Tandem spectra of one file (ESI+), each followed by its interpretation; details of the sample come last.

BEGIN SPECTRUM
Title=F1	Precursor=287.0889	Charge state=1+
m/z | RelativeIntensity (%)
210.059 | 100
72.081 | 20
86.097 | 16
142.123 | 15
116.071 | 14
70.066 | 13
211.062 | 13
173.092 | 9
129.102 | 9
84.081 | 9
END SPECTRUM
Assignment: Low-mass fragments fit 116.071 C5H10NO2+, 86.097 C5H12N+, 84.081 C5H10N+, 72.081 C4H10N+, 70.066 C4H8N+. Candidate ion formulas, none certain: C12H19N2O2S2+, score 0.14. Retention 1.1 min.

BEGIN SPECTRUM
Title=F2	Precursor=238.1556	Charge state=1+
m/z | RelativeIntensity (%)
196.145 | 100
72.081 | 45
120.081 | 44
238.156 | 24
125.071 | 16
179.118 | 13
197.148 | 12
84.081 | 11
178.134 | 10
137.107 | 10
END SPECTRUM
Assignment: C12H20N3O2+; most likely C12H19N3O2 as [M+H]+. No structure assigned. Retention 1.1 min.
Peak formulas, by exact mass: 72.081 = C4H10N+ | 84.081 = C5H10N+ | 120.081 = C8H10N+ | 125.071 = C6H9N2O+ | 137.107 = C8H13N2+ | 178.134 = C10H16N3+ (loss of C2H4O2) | 179.118 = C10H15N2O+ (loss of C2H5NO) | 196.145 = C10H18N3O+ (loss of C2H2O) | 238.156 = precursor

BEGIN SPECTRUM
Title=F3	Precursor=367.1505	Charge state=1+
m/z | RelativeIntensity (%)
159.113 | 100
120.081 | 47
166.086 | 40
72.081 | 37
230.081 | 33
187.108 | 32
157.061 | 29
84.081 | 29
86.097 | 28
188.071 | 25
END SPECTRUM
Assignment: C17H23N2O7+; most likely C17H22N2O7 as [M+H]+. No structure assigned. A better scan would help confirm this. Retention 1.2 min.
Peak formulas, by exact mass: 72.081 = C4H10N+ | 84.081 = C5H10N+ | 86.097 = C5H12N+ | 120.081 = C8H10N+ | 157.061 = C6H9N2O3+ | 159.113 = C7H15N2O2+ | 166.086 = C9H12NO2+ | 187.108 = C8H15N2O3+ | 188.071 = C11H10NO2+ | 230.081 = C13H12NO3+
Structure candidates for C17H22N2O7 [M+H]+, most likely first: Tryptophan 2-C-mannoside, NC(Cc1c(C2OC(CO)C(O)C(O)C2O)[nH]c2ccccc12)C(=O)O, p=0.17 | O=C(O)C1Cc2c([nH]c3ccccc23)C(C(O)C(O)C(O)C(O)CO)N1, p=0.06 | 1-beta-D-Glucopyranosyl-L-tryptophan, NC(Cc1cn(C2OC(CO)C(O)C(O)C2O)c2ccccc12)C(=O)O, p=0.03 | not listed, p=0.74

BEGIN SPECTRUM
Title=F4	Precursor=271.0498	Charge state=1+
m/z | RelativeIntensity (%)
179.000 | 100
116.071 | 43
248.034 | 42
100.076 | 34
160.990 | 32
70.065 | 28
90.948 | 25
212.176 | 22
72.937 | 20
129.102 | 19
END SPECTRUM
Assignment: Likely iron adduct ion: FeC10H17NO4+. Retention 1.2 min.

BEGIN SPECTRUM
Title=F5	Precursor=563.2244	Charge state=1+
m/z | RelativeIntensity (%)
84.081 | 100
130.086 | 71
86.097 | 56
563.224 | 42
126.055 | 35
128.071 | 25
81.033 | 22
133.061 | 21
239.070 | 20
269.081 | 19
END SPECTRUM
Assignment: Ion formula probably C27H35N2O11+. A better scan would help confirm this. Retention 1.2 min.
Peak formulas, by exact mass: 81.033 = C5H5O+ | 84.081 = C5H10N+ | 86.097 = C5H12N+ | 126.055 = C6H8NO2+ | 128.071 = C6H10NO2+ | 130.086 = C6H12NO2+ | 133.061 = C4H9N2O3+ | 239.070 = C15H11O3+ | 269.081 = C16H13O4+ | 563.224 = precursor

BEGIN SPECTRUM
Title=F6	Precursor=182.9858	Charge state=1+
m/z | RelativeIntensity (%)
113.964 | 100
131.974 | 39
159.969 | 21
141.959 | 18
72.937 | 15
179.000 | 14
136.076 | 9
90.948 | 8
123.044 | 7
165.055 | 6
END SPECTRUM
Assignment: Reads as inorganic or metal-containing ion. Retention 1.2 min.

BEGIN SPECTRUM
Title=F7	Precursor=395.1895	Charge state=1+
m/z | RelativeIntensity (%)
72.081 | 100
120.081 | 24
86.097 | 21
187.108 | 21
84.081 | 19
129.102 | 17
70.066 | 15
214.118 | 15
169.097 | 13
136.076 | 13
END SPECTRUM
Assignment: [M+H]+ of C18H26N4O6; a weak lead is Val-Asn-Tyr, CC(C)C(N)C(=O)NC(CC(N)=O)C(=O)NC(Cc1ccc(O)cc1)C(=O)O or something close to it. Retention 1.2 min.
Peak formulas, by exact mass: 70.066 = C4H8N+ | 72.081 = C4H10N+ | 84.081 = C5H10N+ | 86.097 = C5H12N+ | 120.081 = C8H10N+ | 129.102 = C6H13N2O+ | 136.076 = C8H10NO+ | 169.097 = C8H13N2O2+ | 187.108 = C8H15N2O3+ | 214.118 = C9H16N3O3+
Structure candidates for C18H26N4O6 [M+H]+, most likely first: Val-Asn-Tyr, CC(C)C(N)C(=O)NC(CC(N)=O)C(=O)NC(Cc1ccc(O)cc1)C(=O)O, p=0.32 | not listed, p=0.68

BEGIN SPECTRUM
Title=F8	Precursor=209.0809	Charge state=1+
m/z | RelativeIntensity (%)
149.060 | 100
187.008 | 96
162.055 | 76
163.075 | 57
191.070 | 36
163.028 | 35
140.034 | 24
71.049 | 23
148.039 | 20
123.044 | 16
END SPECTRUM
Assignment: Precursor loses H2O to 191.070, CH2O2 to 163.075, C2H4O2 to 149.060. Low-mass fragments fit 140.034 C6H6NO3+. Retention 1.2 min.

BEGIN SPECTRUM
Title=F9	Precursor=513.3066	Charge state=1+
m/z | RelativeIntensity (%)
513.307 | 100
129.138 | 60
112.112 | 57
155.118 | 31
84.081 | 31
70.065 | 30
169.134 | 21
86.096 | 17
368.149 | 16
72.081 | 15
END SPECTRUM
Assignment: Low-mass fragments fit 129.138 C7H17N2+, 112.112 C7H14N+, 86.096 C5H12N+, 84.081 C5H10N+, 72.081 C4H10N+, 70.065 C4H8N+. Candidate ion formulas, none certain: C28H41N4O5+, score 0.21. Retention 1.2 min.

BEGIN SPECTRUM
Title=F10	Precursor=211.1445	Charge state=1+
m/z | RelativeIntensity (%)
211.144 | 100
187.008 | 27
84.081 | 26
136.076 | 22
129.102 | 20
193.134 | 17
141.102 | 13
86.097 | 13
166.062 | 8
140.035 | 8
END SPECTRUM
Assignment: Ion formula probably C11H19N2O2+. Retention 1.2 min.
Peak formulas, by exact mass: 84.081 = C5H10N+ | 86.097 = C5H12N+ | 129.102 = C6H13N2O+ (loss of C5H6O) | 136.076 = C8H10NO+ (loss of C3H9NO) | 141.102 = C7H13N2O+ (loss of C4H6O) | 193.134 = C11H17N2O+ (loss of H2O) | 211.144 = precursor

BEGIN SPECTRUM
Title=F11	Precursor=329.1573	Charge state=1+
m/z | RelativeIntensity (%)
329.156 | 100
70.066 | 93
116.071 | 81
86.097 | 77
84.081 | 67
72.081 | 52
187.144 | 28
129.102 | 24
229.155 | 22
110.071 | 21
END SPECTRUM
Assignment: Ion formula probably C12H21N6O5+. The call may need more than this one scan. Retention 1.2 min.
Peak formulas, by exact mass: 70.066 = C4H8N+ | 72.081 = C4H10N+ | 84.081 = C5H10N+ | 86.097 = C5H12N+ | 110.071 = C5H8N3+ | 116.071 = C5H10NO2+ | 129.102 = C6H13N2O+ | 187.144 = C9H19N2O2+ | 329.156 = precursor

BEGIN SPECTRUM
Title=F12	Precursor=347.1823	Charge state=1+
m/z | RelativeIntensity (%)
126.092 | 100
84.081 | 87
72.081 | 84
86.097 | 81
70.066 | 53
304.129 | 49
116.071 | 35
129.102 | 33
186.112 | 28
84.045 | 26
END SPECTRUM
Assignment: C15H27N2O7+; most likely C15H26N2O7 as [M+H]+. No structure assigned. A better scan would help confirm this. Retention 1.2 min.
Peak formulas, by exact mass: 70.066 = C4H8N+ | 72.081 = C4H10N+ | 84.045 = C4H6NO+ | 84.081 = C5H10N+ | 86.097 = C5H12N+ | 116.071 = C5H10NO2+ | 126.092 = C7H12NO+ | 129.102 = C6H13N2O+ | 186.112 = C9H16NO3+

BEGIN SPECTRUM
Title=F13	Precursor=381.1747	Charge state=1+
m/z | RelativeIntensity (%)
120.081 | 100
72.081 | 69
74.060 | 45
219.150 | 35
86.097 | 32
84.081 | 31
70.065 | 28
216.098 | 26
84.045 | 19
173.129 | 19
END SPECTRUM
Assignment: C17H25N4O6+; most likely C17H24N4O6 as [M+H]+. No structure assigned. Retention 1.3 min.
Peak formulas, by exact mass: 70.065 = C4H8N+ | 72.081 = C4H10N+ | 74.060 = C3H8NO+ | 84.045 = C4H6NO+ | 84.081 = C5H10N+ | 86.097 = C5H12N+ | 120.081 = C8H10N+ | 173.129 = C8H17N2O2+ | 216.098 = C8H14N3O4+ | 219.150 = C13H19N2O+

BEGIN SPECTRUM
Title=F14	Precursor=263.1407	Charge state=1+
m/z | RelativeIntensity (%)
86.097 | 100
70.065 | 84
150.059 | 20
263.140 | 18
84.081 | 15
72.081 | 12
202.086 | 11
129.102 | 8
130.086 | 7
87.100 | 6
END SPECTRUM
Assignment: Likely Leu-met, CSCCC(NC(=O)C(N)CC(C)C)C(=O)O or a close isomer (C11H22N2O3S, [M+H]+). Class: Carboxylic acids and derivatives. Retention 1.3 min.
Peak formulas, by exact mass: 70.065 = C4H8N+ | 72.081 = C4H10N+ | 84.081 = C5H10N+ | 86.097 = C5H12N+ | 129.102 = C6H13N2O+ | 130.086 = C6H12NO2+ | 150.059 = C5H12NO2S+ | 263.140 = precursor
Structure candidates for C11H22N2O3S [M+H]+, most likely first: Leu-met, CSCCC(NC(=O)C(N)CC(C)C)C(=O)O, p=0.28 | H-Ile-Met-OH, CCC(C)C(N)C(=O)NC(CCSC)C(=O)O, p=0.06 | not listed, p=0.66

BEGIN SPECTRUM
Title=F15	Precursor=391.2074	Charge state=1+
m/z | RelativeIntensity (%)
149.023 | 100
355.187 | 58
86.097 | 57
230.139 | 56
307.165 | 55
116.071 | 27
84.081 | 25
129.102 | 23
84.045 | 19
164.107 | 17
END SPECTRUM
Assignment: Ion formula probably C17H31N2O8+. A better scan would help confirm this. Retention 1.3 min.
Peak formulas, by exact mass: 84.045 = C4H6NO+ | 84.081 = C5H10N+ | 86.097 = C5H12N+ | 116.071 = C5H10NO2+ | 129.102 = C6H13N2O+ | 149.023 = C8H5O3+ | 164.107 = C10H14NO+ | 230.139 = C11H20NO4+ | 307.165 = C16H23N2O4+ (loss of CH8O4) | 355.187 = C17H27N2O6+ (loss of 2 H2O)

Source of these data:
Organism: Mus musculus
Acquired on: Q Exactive
Preparation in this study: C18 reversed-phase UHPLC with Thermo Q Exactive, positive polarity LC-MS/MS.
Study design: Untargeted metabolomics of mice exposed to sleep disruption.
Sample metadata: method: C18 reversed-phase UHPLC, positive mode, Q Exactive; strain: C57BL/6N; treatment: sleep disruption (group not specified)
Study: ONR MouseStudy
Keywords: Sleep disruption
